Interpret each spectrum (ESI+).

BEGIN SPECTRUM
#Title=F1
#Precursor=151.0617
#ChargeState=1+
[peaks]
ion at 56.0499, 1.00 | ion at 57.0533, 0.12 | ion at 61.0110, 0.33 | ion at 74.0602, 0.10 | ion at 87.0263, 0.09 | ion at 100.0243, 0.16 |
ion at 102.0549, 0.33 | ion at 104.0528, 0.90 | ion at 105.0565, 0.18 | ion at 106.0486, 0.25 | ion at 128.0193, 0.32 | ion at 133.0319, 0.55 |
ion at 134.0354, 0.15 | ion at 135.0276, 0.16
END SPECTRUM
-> [M+H]+ of C5H11NO2S, probably Methionine, CSCCC(N)C(=O)O. What was isolated is the M+1 isotope of that ion. RT = 22 s

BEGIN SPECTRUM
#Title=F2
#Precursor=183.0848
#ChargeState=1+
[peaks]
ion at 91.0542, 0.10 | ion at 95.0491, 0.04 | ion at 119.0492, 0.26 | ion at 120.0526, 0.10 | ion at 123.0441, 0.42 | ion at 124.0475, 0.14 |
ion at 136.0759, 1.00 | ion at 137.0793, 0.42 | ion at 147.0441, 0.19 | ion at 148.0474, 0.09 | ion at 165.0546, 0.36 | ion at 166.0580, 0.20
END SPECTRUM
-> [M+H]+ of C9H11NO3, probably Tyrosine, NC(Cc1ccc(O)cc1)C(=O)O. What was isolated is the M+1 isotope of that ion. RT = 25 s

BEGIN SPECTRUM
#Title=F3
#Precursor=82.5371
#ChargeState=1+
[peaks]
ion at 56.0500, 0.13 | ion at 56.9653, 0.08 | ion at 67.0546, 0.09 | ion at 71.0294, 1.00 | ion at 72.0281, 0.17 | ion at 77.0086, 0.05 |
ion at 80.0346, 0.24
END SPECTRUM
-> No formula scored well. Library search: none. RT = 29 s

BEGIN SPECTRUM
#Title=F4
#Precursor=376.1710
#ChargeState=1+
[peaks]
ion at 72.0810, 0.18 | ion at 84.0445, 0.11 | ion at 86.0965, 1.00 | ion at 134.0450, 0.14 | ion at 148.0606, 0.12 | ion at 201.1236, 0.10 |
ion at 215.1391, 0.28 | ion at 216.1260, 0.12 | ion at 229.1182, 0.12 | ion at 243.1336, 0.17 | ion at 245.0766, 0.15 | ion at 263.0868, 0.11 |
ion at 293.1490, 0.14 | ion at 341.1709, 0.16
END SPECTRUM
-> Tentatively Ile-Glu-Asp, CCC(C)C(N)C(=O)NC(CCC(=O)O)C(=O)NC(CC(=O)O)C(=O)O or a related isomer (C15H25N3O8, [M+H]+). Likely class: Polypeptides. RT = 33 s.
Annotated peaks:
  72.0810: C4H10N+
  84.0445: C4H6NO+
  86.0965: C5H12N+
  134.0450: C4H8NO4+
  148.0606: C5H10NO4+
  201.1236: C9H17N2O3+
  215.1391: C10H19N2O3+
  216.1260: C13H16N2O+•
  229.1182: C10H17N2O4+
  243.1336: C11H19N2O4+
  245.0766: C9H13N2O6+
  263.0868: C9H15N2O7+
Structure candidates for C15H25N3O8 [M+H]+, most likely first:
  Ile-Glu-Asp, CCC(C)C(N)C(=O)NC(CCC(=O)O)C(=O)NC(CC(=O)O)C(=O)O: 0.33
  Leu-Glu-Asp, CC(C)CC(N)C(=O)NC(CCC(=O)O)C(=O)NC(CC(=O)O)C(=O)O: 0.05
  something else: 0.62

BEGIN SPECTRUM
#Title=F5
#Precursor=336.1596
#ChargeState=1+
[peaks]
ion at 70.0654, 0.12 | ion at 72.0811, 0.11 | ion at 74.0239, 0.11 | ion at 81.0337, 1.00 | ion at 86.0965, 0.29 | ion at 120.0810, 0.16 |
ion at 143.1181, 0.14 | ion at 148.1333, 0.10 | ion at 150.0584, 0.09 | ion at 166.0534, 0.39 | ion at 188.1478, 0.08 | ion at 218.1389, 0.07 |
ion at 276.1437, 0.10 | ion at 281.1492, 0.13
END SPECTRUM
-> Fragments with one fitting formula: 148.1333 C7H18NO2+, 120.0810 C8H10N+, 86.0965 C5H12N+, 74.0239 C2H4NO2+, 72.0811 C4H10N+, 70.0654 C4H8N+. Possible markers: 120.0810 (phenylalanine immonium), 86.0965 (leucine or isoleucine immonium). No formula scored well. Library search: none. RT = 34 s

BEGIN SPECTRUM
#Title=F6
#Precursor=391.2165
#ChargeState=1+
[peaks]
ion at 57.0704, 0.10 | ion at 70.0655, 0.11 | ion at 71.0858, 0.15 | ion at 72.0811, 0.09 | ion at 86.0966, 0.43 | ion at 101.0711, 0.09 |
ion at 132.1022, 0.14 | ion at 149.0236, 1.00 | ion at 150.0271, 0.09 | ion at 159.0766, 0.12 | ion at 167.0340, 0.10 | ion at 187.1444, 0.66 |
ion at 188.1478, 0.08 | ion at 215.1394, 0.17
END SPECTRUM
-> C16H31N4O7+; most likely C16H30N4O7 as [M+H]+. No structure assigned. A better scan would help confirm this. RT = 44 s.
Annotated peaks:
  57.0704: C4H9+
  70.0655: C4H8N+
  71.0858: C5H11+
  72.0811: C4H10N+
  86.0966: C5H12N+
  101.0711: C4H9N2O+
  132.1022: C6H14NO2+
  149.0236: C8H5O3+
  159.0766: C6H11N2O3+
  167.0340: C8H7O4+
  187.1444: C9H19N2O2+
  215.1394: C10H19N2O3+

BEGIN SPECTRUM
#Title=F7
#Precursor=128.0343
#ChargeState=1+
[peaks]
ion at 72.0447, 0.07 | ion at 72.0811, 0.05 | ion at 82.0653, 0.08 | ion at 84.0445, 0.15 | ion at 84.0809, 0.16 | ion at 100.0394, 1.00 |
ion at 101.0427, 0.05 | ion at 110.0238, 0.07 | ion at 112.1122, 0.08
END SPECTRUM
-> Best ion formula, uncertain: C5H6NO3+. RT = 48 s.
Annotated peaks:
  72.0447: C3H6NO+ (C2O2 lost)
  84.0445: C4H6NO+ (CO2 lost)
  100.0394: C4H6NO2+ (CO lost)
  110.0238: C5H4NO2+ (H2O lost)

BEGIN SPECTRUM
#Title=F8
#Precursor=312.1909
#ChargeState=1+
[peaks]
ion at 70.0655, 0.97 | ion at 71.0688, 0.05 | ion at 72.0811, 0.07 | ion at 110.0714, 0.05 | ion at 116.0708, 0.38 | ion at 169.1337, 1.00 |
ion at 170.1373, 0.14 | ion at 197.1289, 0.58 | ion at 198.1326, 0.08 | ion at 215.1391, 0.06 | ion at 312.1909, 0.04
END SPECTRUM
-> Tentatively Pro-Val-Pro, CC(C)C(NC(=O)C1CCCN1)C(=O)N1CCCC1C(=O)O or a related isomer (C15H25N3O4, [M+H]+). RT = 55 s.
Annotated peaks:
  70.0655: C4H8N+
  72.0811: C4H10N+
  110.0714: C5H8N3+
  116.0708: C5H10NO2+
  169.1337: C9H17N2O+
  197.1289: C10H17N2O2+
  215.1391: C10H19N2O3+ (C5H7NO lost)
  312.1909: C15H26N3O4+ precursor
Structure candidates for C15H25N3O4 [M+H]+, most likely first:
  Pro-Val-Pro, CC(C)C(NC(=O)C1CCCN1)C(=O)N1CCCC1C(=O)O: 0.61
  Val-pro-pro, CC(C)C(N)C(=O)N1CCCC1C(=O)N1CCCC1C(=O)O: 0.06
  something else: 0.33

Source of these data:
Organism or sample type: Mus musculus
MS platform: Q-Exactive
Preparation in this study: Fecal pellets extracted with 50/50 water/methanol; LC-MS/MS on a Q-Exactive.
Sample: genotype: LDLR knockout; treatment: intermittent hypoxia (IHH); latitude and longitude as deposited: 32.84 N, 117.26 W; setting: In chamber; time: collection 2; material: feces; cage: 10; dose: 4 weeks; medium: high-fat diet; extract: 50/50 water/methanol
Dataset: Mouse Fecal Metabolites
Keywords: Mouse, Fecal, Feces
